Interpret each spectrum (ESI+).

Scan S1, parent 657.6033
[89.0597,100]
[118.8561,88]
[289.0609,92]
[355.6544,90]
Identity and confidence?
Ion formula probably C40H81O6+. This scan alone may not settle the call. Some main peaks are unassigned, so the spectrum may be mixed. RT 919 s. CE 30.

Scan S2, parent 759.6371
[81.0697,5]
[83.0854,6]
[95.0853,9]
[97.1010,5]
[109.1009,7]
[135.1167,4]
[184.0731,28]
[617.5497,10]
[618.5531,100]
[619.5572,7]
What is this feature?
Ion formula probably C43H88N2O6P+. The spectrum may be mixed. RT 917 s. CE 30.

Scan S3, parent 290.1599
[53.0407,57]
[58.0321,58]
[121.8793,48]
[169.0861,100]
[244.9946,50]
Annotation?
Ion formula C13H24NO6+; adduct and structure open. This scan alone may not settle the call. Some main peaks are unassigned, so the spectrum may be mixed. RT 917 s. CE 30.

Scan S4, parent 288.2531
[88.0757,39] C4H10NO+
[106.0863,100] C4H12NO2+ (C12H22O lost)
[134.1097,33] C10H14+•
[151.8470,35]
[221.7491,36]
Annotation?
[M+H]+ of C16H33NO3; a weak lead is Lauryl diethanolamide, CCCCCCCCCCCC(=O)N(CCO)CCO or something close to it. RT 919 s. CE 30.
Ranked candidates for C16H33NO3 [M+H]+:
Lauryl diethanolamide, CCCCCCCCCCCC(=O)N(CCO)CCO, p=0.32
something else, p=0.68

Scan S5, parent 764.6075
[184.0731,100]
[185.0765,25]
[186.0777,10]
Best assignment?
Probably PC 34:0, C42H84NO8P, as [M+H]+. The selected precursor is its M+2 isotope peak. RT 918 s. CE 30.

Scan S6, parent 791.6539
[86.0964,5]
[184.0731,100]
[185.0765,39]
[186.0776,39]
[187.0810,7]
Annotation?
Probably PC O-36:2, C44H86NO7P, as [M+NH4]+. The selected precursor is its M+2 isotope peak. RT 918 s. CE 30.

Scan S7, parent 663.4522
[84.9235,5]
[229.2360,5]
[439.2029,28] C26H32O4P+
[441.2961,6]
[495.2657,100] C30H40O4P+ (C12H24 lost)
[496.2686,9]
[512.7919,5]
[551.3286,61] C34H48O4P+ (C8H16 lost)
[607.3868,36]
Annotation?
Likely Tris(2,4-di-tert-butylphenyl)phosphate, CC(C)(C)c1ccc(OP(=O)(Oc2ccc(C(C)(C)C)cc2C(C)(C)C)Oc2ccc(C(C)(C)C)cc2C(C)(C)C)c(C(C)(C)C)c1 (C42H63O4P, [M+H]+). Class: Organic phosphoric acids and derivatives. RT 919 s. CE 30.
Ranked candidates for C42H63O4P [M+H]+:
Tris(2,4-di-tert-butylphenyl)phosphate, CC(C)(C)c1ccc(OP(=O)(Oc2ccc(C(C)(C)C)cc2C(C)(C)C)Oc2ccc(C(C)(C)C)cc2C(C)(C)C)c(C(C)(C)C)c1, p=0.81
something else, p=0.19

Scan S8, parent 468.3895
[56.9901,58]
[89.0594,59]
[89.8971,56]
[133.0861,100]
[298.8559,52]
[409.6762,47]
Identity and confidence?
Ion formula probably C24H54NO7+. This scan alone may not settle the call. Some main peaks are unassigned, so the spectrum may be mixed. RT 918 s. CE 30.

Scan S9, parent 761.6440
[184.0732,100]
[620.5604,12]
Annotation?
Tentatively the lipid SM 38:1;O2 (C43H87N2O6P, [M+H]+). The selected precursor is its M+2 isotope peak. The spectrum may be mixed. RT 917 s. CE 30.

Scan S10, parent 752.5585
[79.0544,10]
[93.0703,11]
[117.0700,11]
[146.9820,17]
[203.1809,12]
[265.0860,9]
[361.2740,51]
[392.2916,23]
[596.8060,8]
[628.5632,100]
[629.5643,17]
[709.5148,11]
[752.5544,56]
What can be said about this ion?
Ion formula probably C43H79NO7P+. RT 920 s. CE 30.

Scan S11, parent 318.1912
[97.0652,100] C6H9O+
[99.0440,96] C5H7O2+
[113.0593,90] C6H9O2+
[113.8397,72]
[150.9163,81]
[183.1978,88]
[257.8183,80]
Annotation?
Ion formula C15H28NO6+; adduct and structure open. This scan alone may not settle the call. RT 917 s. CE 30.

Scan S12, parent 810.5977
[86.0961,29] C5H12N+
[146.9816,100] C2H5NaO4P+
[184.0731,18]
[605.5508,33] C39H73O4+
[627.5319,57]
[628.5625,73] C39H75NNaO3+ (C5H11O5P lost)
[751.5272,36]
[752.5563,51]
[810.5971,26] precursor
What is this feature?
Ion formula C44H86NNaO8P+; adduct and structure open. This scan alone may not settle the call. RT 918 s. CE 30.

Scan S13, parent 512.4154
[89.0595,100] C4H9O2+
[133.0859,77] C6H13O3+
[219.9619,36]
Best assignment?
Ion formula probably C26H58NO8+. RT 919 s. CE 30.
Ranked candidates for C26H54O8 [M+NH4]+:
Dodecylheptaglycol, CCCCCCCCCCCCOCCOCCOCCOCCOCCOCCOCCO, p=0.26
CCCCCCOCCOCCOCCOCCOCCOCCOCCOCCCCCC, p=0.04
CCCCCCCOCCOCCOCCOCCOCCOCCOCCOCCCCC, p=0.03
something else, p=0.67

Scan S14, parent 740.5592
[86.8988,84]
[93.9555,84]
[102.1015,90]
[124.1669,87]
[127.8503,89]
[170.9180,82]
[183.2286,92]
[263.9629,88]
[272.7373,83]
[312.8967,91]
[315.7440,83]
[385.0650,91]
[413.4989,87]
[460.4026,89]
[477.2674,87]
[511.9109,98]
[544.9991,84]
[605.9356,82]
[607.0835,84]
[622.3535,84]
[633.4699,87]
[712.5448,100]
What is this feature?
Ion formula probably C42H79NO7P+. Some main peaks are unassigned, so the spectrum may be mixed. RT 918 s. CE 30.

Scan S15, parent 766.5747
[85.1013,88] C6H13+
[95.0856,37] C7H11+
[107.0353,25]
[184.0744,38] C12H10NO+
[207.2069,24]
[327.1293,23]
[328.2551,24]
[361.2742,89]
[363.2898,94] C23H39O3+
[625.5544,100] C42H73O3+ (C2H8NO4P lost)
Which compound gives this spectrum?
Ion formula probably C44H81NO7P+. Class: Glycerophospholipids. RT 920 s. CE 30.

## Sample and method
Source: Caenorhabditis elegans
Mass spectrometer: Thermo Orbitrap ID-X Tribrid
Study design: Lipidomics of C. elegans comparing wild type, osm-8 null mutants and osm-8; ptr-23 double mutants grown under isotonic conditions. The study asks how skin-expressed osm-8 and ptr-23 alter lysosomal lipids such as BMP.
This injection: genotype: wild type; medium: NGM plates with OP50, 51 mM NaCl; method: positive mode lipidomics, C18; time: day 1 adult; material: whole worms (day 1 adults)
Project: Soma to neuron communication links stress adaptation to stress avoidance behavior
